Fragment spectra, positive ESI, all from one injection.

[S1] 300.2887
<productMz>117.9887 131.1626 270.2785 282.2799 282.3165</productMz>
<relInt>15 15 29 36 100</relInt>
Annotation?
Likely formula C18H37NO2 ([M+H]+, ion C18H38NO2+). tR 1690 s.

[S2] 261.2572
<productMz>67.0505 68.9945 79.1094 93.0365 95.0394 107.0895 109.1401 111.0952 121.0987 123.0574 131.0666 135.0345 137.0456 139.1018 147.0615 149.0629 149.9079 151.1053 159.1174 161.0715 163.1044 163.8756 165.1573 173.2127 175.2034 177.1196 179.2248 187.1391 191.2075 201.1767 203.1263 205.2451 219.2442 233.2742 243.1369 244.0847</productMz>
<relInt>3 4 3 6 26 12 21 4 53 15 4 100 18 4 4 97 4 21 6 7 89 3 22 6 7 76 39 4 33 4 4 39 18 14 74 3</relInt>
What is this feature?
Composition C19H33+; not identified further. A better scan would help confirm this. Much of the strong signal is not assigned to this ion. tR 1690 s.

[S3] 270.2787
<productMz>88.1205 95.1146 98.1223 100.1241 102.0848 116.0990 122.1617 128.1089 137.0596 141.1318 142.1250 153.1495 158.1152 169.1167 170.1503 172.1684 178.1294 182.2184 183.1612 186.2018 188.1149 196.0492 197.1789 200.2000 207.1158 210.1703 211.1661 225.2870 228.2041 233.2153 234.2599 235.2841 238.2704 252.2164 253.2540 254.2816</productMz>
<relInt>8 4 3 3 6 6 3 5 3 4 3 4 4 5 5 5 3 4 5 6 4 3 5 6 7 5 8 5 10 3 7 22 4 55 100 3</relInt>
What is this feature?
Best ion formula, uncertain: C17H36NO+. tR 1698 s.

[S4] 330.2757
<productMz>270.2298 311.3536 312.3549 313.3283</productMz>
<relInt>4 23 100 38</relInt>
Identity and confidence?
Composition C20H37NNaO+; not identified further. Another ion of the same compound would help confirm this. Much of the strong signal is not assigned to this ion. tR 1693 s.

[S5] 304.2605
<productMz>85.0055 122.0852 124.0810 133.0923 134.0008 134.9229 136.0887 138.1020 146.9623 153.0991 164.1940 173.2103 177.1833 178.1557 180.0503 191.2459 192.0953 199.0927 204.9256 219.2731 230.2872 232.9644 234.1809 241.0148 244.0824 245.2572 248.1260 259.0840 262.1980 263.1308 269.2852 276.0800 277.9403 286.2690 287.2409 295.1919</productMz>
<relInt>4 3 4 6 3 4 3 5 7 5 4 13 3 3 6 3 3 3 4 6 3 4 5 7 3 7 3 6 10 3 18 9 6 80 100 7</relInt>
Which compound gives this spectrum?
Composition C18H35NNaO+; not identified further. Another ion of the same compound would help confirm this. Much of the strong signal is not assigned to this ion. tR 1696 s.

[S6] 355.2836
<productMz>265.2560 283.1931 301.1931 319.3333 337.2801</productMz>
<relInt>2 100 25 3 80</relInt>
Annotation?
Composition C21H39O4+; not identified further. A better scan would help confirm this. tR 1701 s.

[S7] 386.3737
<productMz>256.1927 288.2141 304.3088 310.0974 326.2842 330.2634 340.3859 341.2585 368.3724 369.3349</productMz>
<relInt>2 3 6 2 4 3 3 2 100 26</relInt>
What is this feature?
Best ion formula, uncertain: C22H48N3O2+. A better scan would help confirm this. Much of the strong signal is not assigned to this ion. tR 1685 s.

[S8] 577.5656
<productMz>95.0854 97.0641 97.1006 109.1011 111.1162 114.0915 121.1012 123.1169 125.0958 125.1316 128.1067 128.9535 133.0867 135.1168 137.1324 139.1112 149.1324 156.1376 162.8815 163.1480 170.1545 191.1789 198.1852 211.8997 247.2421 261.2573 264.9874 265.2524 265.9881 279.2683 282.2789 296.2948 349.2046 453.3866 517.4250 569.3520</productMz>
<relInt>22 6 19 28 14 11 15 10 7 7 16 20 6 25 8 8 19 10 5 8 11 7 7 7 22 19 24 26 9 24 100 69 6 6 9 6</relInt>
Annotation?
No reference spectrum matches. Ranked ion formulas (unconfirmed): C37H73N2O2+, score 0.44. Low-mass fragments fit 170.1545 C10H20NO+, 163.1480 C12H19+, 149.1324 C11H17+, 137.1324 C10H17+, 135.1168 C10H15+, 133.0867 C6H13O3+, 123.1169 C9H15+, 121.1012 C9H13+, 114.0915 C6H12NO+, 109.1011 C8H13+, 97.1006 C7H13+, 95.0854 C7H11+. tR 1680 s.

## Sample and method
Sample origin: Homo sapiens
Instrument: LTQ Orbitrap Velos
Preparation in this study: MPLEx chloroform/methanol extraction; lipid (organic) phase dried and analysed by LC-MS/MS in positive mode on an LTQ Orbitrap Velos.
Time: 12 hours
Treatment: MERS-CoV delta4b mutant infection
Material: Calu-3 2B4 cells
Method: lipidomics, positive mode
Study: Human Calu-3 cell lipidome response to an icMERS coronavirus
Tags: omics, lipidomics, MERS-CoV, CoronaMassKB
